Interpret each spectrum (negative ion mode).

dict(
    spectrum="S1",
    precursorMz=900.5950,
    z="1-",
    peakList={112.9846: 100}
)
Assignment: Ion formula probably C48H87NO12P-. This ion alone may not settle the call. Some main peaks are unassigned, so the spectrum may be mixed. Retention time: 10.9 min. Collision energy 25.

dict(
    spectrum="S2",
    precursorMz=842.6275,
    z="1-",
    peakList={277.1435: (9, "C16H21O4-"), 301.1995: 7, 301.2352: 18, 305.2482: (83, "C20H33O2-"), 333.2797: (72, "C22H37O2-"), 337.3083: 11, 438.3694: 7, 494.3656: 11, 755.5575: (20, "C43H80O8P- loss of C4H9NO"), 782.6087: 100}
)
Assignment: Ion formula probably C47H89NO9P-. Estimated probability 0.90. Retention time: 11.0 min. Collision energy 25.

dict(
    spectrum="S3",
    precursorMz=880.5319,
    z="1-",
    peakList={112.9848: 7, 281.2485: (100, "C18H33O2-"), 283.2645: (41, "C18H35O2-"), 309.2805: (5, "C20H37O2-"), 328.2356: 5, 329.2488: (12, "C22H33O2-"), 480.3103: 7, 744.5557: 99, 812.5413: 16, 820.5682: 14}
)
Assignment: Ion formula probably C47H79NO12P-. This ion alone may not settle the call. Estimated probability 0.62. Retention time: 11.2 min. Collision energy 25.

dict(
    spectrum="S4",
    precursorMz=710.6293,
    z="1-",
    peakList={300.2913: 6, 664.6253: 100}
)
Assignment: Candidate ion formulas, none certain: C43H84NO6- (70% of fragment height). If C43H84NO6-: fragments: 664.6253 C42H82NO4-, 300.2913 C18H38NO2-. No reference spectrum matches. Retention time: 12.0 min. Collision energy 25.

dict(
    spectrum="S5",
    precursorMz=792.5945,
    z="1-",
    peakList={255.2321: (5, "C16H31O2-"), 259.2437: (7, "C19H31-"), 283.2634: (8, "C18H35O2-"), 303.2328: (100, "C20H31O2-"), 329.2475: (6, "C22H33O2-"), 488.3527: 6, 506.3615: (14, "C26H53NO6P-"), 732.5887: 5, 792.5875: (38, "C46H83NO7P- precursor")}
)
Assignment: Probably PC O-38:5, C46H84NO7P, as [M-H]-. Estimated probability 0.84. Retention time: 12.4 min. Collision energy 25.

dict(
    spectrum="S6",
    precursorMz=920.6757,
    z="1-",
    peakList={112.9844: 5, 229.1972: 4, 283.2417: 23, 301.2225: 12, 303.2321: (34, "C20H31O2-"), 327.2326: (64, "C22H31O2-"), 550.4263: (18, "C36H56NO3-"), 574.4268: 5, 860.6556: (100, "C51H91NO7P- loss of C2H4O2")}
)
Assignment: Probably PC O-44:6, C52H94NO7P, as [M+HCOO]-. Estimated probability 0.80. Retention time: 12.4 min. Collision energy 25.

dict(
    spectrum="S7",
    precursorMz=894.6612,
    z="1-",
    peakList={112.9848: 5, 301.2295: 11, 303.2333: (100, "C20H31O2-"), 530.3928: 4, 548.4120: 16, 834.6379: (70, "C49H89NO7P- loss of C2H4O2")}
)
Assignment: C51H93NO9P-; most likely C50H92NO7P as [M+HCOO]-. No structure assigned. Estimated probability 0.88. Retention time: 12.5 min. Collision energy 25.

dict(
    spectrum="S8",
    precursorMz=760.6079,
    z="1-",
    peakList={112.9846: (100, "C2H2NaO4-"), 126.9041: 16}
)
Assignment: Ion formula probably C44H83NNaO7-. This ion alone may not settle the call. Estimated probability 0.65. Retention time: 12.7 min. Collision energy 25.

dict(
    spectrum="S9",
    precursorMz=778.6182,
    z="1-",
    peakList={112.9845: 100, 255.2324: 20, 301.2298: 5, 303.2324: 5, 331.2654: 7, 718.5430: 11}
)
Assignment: The ion is C44H85NNaO8-. This ion alone may not settle the call. Retention time: 12.8 min. Collision energy 25.

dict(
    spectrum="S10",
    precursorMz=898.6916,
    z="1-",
    peakList={112.9843: 13, 265.1466: 5, 279.2327: (100, "C18H31O2-"), 281.2489: (4, "C18H33O2-"), 301.2076: 5, 301.2447: 5, 576.4378: (9, "C31H63NO6P-"), 838.6684: (84, "C49H93NO7P- loss of C2H4O2")}
)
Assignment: Ion formula probably C51H97NO9P-. Estimated probability 0.74. Retention time: 12.8 min. Collision energy 25.

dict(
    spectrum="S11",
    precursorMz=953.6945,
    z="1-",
    peakList={112.9846: (100, "C2H2NaO4-"), 825.6871: (23, "C48H94N2O6P-"), 885.5521: 5}
)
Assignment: Ion formula probably C51H99N2NaO10P-. This ion alone may not settle the call. Estimated probability 0.71. Retention time: 13.0 min. Collision energy 25.

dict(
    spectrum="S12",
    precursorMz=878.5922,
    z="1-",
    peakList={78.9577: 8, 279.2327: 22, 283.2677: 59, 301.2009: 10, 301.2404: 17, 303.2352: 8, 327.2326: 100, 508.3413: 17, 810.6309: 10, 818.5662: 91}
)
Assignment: C49H85NO10P-; most likely C48H84NO8P as [M+HCOO]-. No structure assigned. Retention time: 13.2 min. Collision energy 25.

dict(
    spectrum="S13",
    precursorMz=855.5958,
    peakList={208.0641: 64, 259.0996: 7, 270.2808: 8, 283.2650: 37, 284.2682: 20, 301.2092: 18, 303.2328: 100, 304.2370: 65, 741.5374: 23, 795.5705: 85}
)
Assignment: The ion is C47H85NO10P-. The selected precursor is its M+1 isotope peak. Retention time: 13.4 min. Collision energy 25.

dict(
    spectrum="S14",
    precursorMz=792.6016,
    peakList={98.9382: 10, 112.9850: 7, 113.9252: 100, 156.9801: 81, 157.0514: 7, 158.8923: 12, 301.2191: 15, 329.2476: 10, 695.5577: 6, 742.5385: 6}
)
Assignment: Formula: undetermined. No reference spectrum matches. Retention time: 13.9 min. Collision energy 25.

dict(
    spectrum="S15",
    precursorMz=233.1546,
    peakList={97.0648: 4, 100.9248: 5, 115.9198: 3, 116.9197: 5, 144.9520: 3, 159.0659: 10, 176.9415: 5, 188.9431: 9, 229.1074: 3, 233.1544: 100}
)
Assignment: Ion formula probably C15H21O2-. This ion alone may not settle the call. Retention time: 14.4 min. Collision energy 25.

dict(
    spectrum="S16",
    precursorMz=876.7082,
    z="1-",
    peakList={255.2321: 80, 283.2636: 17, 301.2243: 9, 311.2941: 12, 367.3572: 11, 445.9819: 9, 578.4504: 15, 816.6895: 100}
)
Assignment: The ion is C49H99NO9P-. Retention time: 14.6 min. Collision energy 25.

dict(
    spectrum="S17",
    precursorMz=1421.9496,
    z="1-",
    peakList={78.9579: 19, 152.9949: (36, "C3H6O5P-"), 253.2170: (36, "C16H29O2-"), 279.2328: (100, "C18H31O2-"), 389.2099: (14, "C19H34O6P-"), 415.2256: (37, "C21H36O6P-"), 433.2364: (14, "C21H38O7P-"), 669.4511: 27, 695.4661: 29, 1421.9496: (34, "C79H139O17P2- precursor")}
)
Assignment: C79H139O17P2-; most likely C79H140O17P2 as [M-H]-. No structure assigned. Estimated probability 0.73. Retention time: 15.0 min. Collision energy 25.

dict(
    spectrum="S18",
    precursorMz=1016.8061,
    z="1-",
    peakList={107.1133: 6, 136.9741: 6, 140.8577: 6, 331.2648: (100, "C22H35O2-"), 702.5437: (9, "C39H77NO7P-"), 1016.8079: (75, "C61H111NO8P- precursor")}
)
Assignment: Tentatively CCCCCC=CCC=CCC=CCC=CCCCCCC(=O)OC(COC=CCCCCCCCCCCCCCCCCCCCCCC)COP(=O)(O)OCCNC(=O)CCCCCCCCC or a related isomer (C61H112NO8P, [M-H]-). Likely class: Glycerophospholipids. Estimated probability 0.51. Retention time: 15.0 min. Collision energy 25.
Ranked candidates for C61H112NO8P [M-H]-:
CCCCCC=CCC=CCC=CCC=CCCCCCC(=O)OC(COC=CCCCCCCCCCCCCCC)COP(=O)(O)OCCNC(=O)CCCCCCCCCCCCCCCCC, p=0.22
CCCCCC=CCC=CCC=CCC=CCCCCCC(=O)OC(COC=CCCCCCCCCCCCCCCCCCCCCCCCCCC)COP(=O)(O)OCCNC(=O)CCCCC, p=0.10
CCCCCC=CCC=CCC=CCC=CCCCCCC(=O)OC(COC=CCCCCCCCCCCCCCCCC)COP(=O)(O)OCCNC(=O)CCCCCCCCCCCCCCC, p=0.10
CCCCCC=CCC=CCC=CCC=CCCCCCC(=O)OC(COC=CCCCCCCCCCCCCCCCCCCCCCCCC)COP(=O)(O)OCCNC(=O)CCCCCCC, p=0.10
CCCCCC=CCC=CCC=CCC=CCCCCCC(=O)OC(COC=CCCCCCCCCCCCCCCCCCCCCCC)COP(=O)(O)OCCNC(=O)CCCCCCCCC, p=0.10
none of these, p=0.38

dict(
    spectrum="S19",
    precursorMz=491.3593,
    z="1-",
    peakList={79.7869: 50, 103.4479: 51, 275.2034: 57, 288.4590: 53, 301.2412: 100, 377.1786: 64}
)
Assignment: Ion formula probably C26H51O8-. Some main peaks are unassigned, so the spectrum may be mixed. Retention time: 15.3 min. Collision energy 25.

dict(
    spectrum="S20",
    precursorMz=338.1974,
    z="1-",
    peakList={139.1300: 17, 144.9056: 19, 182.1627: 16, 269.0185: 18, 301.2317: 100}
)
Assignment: Ion formula probably C18H28NO5-. Some main peaks are unassigned, so the spectrum may be mixed. Retention time: 15.3 min. Collision energy 25.

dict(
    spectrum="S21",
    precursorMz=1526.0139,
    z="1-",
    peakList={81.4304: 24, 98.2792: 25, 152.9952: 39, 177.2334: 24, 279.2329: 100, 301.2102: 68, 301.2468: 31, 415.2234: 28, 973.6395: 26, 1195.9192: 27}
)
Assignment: Ion formula probably C87H147O17P2-. Retention time: 15.8 min. Collision energy 25.

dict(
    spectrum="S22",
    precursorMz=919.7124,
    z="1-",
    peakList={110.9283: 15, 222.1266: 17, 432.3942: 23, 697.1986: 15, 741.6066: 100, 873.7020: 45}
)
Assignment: Ion formula probably C50H100N2O10P-. This ion alone may not settle the call. Retention time: 15.8 min. Collision energy 25.

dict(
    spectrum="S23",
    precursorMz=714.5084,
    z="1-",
    peakList={121.0302: (15, "C7H5O2-"), 167.0932: (21, "C6H15O5-"), 255.2323: (28, "C16H31O2-"), 272.1454: 18, 279.2327: (96, "C18H31O2-"), 301.2321: 100, 642.7943: 17, 714.5045: (34, "C39H73NO8P- precursor")}
)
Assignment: The ion is C39H73NO8P-. Estimated probability 0.96. Retention time: 15.9 min. Collision energy 25.

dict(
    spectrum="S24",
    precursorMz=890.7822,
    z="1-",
    peakList={283.2639: (100, "C18H35O2-"), 301.2163: (5, "C20H29O2-")}
)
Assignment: Ion formula probably C55H104NO7-. Estimated probability 0.82. Retention time: 16.0 min. Collision energy 25.

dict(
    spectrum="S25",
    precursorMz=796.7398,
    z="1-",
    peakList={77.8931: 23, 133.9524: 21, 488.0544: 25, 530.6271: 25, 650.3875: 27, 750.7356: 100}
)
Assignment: The ion is C49H98NO6-. Retention time: 16.0 min. Collision energy 25.

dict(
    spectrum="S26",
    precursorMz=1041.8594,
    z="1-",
    peakList={168.0422: (11, "C4H11NO4P-"), 283.2652: 28, 285.9791: 5, 301.2071: 9, 563.7418: 5, 676.6251: (6, "C43H82NO4-"), 697.5676: 54, 844.5489: 5, 981.6212: 8, 981.8370: (100, "C58H114N2O7P- loss of C2H4O2")}
)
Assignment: Ion formula probably C60H118N2O9P-. Estimated probability 0.65. Retention time: 16.0 min. Collision energy 25.
Ranked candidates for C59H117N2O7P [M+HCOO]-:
CCCCCCCCCCCCCC=CC(OC(=O)CCCCCCCCCCCCCCCCC)C(COP(=O)([O-])OCC[N+](C)(C)C)NC(=O)CCCCCCCCCCCCCCCCC, p=0.08
CCCCCCCCCCCC=CC(OC(=O)CCCCCCCCCCCCCCCCC)C(COP(=O)([O-])OCC[N+](C)(C)C)NC(=O)CCCCCCCCCCCCCCCCCCC, p=0.05
none of these, p=0.87

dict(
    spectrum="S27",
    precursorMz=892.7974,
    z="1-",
    peakList={89.8803: 6, 140.0315: 8, 231.0733: 8, 283.2639: (100, "C18H35O2-"), 509.4363: 8, 553.6660: 8, 807.0972: 9, 848.1076: 8}
)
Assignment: Ion formula probably C55H106NO7-. Estimated probability 0.65. Retention time: 16.3 min. Collision energy 25.

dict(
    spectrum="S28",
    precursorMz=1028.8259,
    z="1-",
    peakList={207.0308: 10, 255.2324: (100, "C16H31O2-"), 301.2375: (38, "C17H33O4-"), 505.4995: (49, "C34H65O2-"), 506.2772: 12, 968.7991: 67}
)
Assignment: Ion formula probably C59H115NO10P-. Estimated probability 0.81. Retention time: 16.4 min. Collision energy 25.

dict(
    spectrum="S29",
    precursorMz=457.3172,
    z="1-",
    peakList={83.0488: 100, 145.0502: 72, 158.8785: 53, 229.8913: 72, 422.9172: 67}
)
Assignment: Ion formula probably C25H45O7-. Some main peaks are unassigned, so the spectrum may be mixed. Retention time: 16.9 min. Collision energy 25.

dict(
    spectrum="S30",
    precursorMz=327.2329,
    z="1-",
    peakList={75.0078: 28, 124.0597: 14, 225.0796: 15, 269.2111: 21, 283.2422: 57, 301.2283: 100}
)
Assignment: Ion formula probably C22H31O2-. May be an in-source fragment. Some main peaks are unassigned, so the spectrum may be mixed. Retention time: 17.6 min. Collision energy 25.

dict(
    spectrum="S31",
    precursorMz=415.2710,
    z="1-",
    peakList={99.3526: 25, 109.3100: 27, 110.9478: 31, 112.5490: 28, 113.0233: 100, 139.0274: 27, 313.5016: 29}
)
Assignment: Ion formula probably C22H39O7-. This scan alone may not settle the call. Some main peaks are unassigned, so the spectrum may be mixed. Retention time: 18.1 min. Collision energy 25.

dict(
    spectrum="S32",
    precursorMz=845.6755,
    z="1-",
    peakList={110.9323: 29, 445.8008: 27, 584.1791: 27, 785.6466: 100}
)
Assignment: Ion formula probably C47H94N2O8P-. Retention time: 18.4 min. Collision energy 25.

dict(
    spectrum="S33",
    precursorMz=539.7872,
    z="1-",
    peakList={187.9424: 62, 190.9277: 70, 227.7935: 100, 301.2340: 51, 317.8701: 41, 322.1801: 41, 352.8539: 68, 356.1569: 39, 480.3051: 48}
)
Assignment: Reads as inorganic or metal-containing ion. Estimated probability 0.65. Retention time: 18.7 min. Collision energy 25.

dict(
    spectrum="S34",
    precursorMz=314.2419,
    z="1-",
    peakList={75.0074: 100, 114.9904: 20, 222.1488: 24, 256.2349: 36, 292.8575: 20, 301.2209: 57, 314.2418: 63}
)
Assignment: Ion formula probably C18H33O4-. The selected precursor is its M+1 isotope peak. Retention time: 18.8 min. Collision energy 25.

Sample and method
Organism: Mus musculus
Acquired on: Thermo Q Exactive Plus Orbitrap
Study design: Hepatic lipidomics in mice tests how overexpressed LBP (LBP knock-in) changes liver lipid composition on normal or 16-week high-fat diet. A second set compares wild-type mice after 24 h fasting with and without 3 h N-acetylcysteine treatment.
Time: 3 h NAC
Method: negative mode, reversed phase C18
Genotype: wild type
Material: liver
Treatment: 24 h fasting then N-acetylcysteine
Study: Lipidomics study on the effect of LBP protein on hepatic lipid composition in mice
